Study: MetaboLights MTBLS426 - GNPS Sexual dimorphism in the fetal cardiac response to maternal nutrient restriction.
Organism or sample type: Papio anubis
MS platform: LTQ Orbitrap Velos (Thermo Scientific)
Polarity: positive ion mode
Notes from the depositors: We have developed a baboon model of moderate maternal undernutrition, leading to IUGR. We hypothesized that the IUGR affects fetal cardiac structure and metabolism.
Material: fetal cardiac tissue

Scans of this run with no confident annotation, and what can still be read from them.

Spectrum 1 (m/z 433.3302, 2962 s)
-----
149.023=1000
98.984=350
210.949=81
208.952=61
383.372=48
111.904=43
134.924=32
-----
Ion formula probably C27H45O4+.
Ranked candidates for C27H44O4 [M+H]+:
- 2-O-decyl 1-O-nonyl benzene-1,2-dicarboxylate, CCCCCCCCCCOC(=O)c1ccccc1C(=O)OCCCCCCCCC 0.16
- not listed 0.84
Fragment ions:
- 149.023 C8H5O3+

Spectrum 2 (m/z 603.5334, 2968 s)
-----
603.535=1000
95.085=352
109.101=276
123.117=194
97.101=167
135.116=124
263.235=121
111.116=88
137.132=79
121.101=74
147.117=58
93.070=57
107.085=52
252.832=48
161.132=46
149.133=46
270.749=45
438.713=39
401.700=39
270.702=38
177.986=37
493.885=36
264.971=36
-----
C39H71O4+; most likely C39H72O5 as [M+H-H2O]+. No structure assigned. Class: Glycerolipids.
Fragment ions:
- 603.535 precursor
- 263.235 C18H31O+
- 161.132 C12H17+
- 149.133 C11H17+
- 147.117 C11H15+
- 137.132 C10H17+
- 135.116 C10H15+
- 123.117 C9H15+
- 121.101 C9H13+
- 111.116 C8H15+
- 109.101 C8H13+
- 107.085 C8H11+
- 97.101 C7H13+
- 95.085 C7H11+
- 93.070 C7H9+

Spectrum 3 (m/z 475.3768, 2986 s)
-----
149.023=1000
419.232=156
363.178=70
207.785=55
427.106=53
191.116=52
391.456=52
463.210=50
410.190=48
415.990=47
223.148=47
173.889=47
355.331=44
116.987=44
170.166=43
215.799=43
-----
Ion formula probably C30H51O4+.
Ranked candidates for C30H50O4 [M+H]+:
- Diundecyl phthalate, CCCCCCCCCCCOC(=O)c1ccccc1C(=O)OCCCCCCCCCCC 0.16
- bis(9-methyldecyl) benzene-1,2-dicarboxylate, CC(C)CCCCCCCCOC(=O)c1ccccc1C(=O)OCCCCCCCCC(C)C 0.04
- not listed 0.80
Fragment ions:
- 223.148 C17H19+
- 149.023 C8H5O3+

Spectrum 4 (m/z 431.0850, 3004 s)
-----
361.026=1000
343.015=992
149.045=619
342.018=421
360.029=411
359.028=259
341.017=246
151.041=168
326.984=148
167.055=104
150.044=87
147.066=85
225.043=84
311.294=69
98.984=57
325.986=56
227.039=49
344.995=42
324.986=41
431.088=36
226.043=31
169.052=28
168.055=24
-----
Reads as metal adduct ion.

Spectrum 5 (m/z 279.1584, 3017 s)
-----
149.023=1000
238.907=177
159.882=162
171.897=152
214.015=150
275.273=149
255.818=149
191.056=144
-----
C16H23O4+; most likely C16H22O4 as [M+H]+. No structure assigned.

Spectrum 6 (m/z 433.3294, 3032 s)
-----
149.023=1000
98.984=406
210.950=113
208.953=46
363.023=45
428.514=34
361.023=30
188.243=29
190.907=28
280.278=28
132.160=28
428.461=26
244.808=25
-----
Ion formula probably C27H45O4+.
Ranked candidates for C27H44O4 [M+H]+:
- 2-O-decyl 1-O-nonyl benzene-1,2-dicarboxylate, CCCCCCCCCCOC(=O)c1ccccc1C(=O)OCCCCCCCCC 0.16
- not listed 0.84
Fragment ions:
- 149.023 C8H5O3+

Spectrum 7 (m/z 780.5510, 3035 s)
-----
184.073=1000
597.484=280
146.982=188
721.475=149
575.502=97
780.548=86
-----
Ion formula probably C42H80NNaO8P+. Class: Glycerophospholipids.
Fragment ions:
- 780.548 precursor
- 721.475 C39H71NaO8P+ (loss of C3H9N)
- 146.982 C2H5NaO4P+

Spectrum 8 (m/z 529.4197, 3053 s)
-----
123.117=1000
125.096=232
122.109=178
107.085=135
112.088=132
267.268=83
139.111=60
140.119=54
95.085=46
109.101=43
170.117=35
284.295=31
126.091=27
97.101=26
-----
By mass alone: 125.096 C8H13O+, 123.117 C9H15+, 107.085 C8H11+.
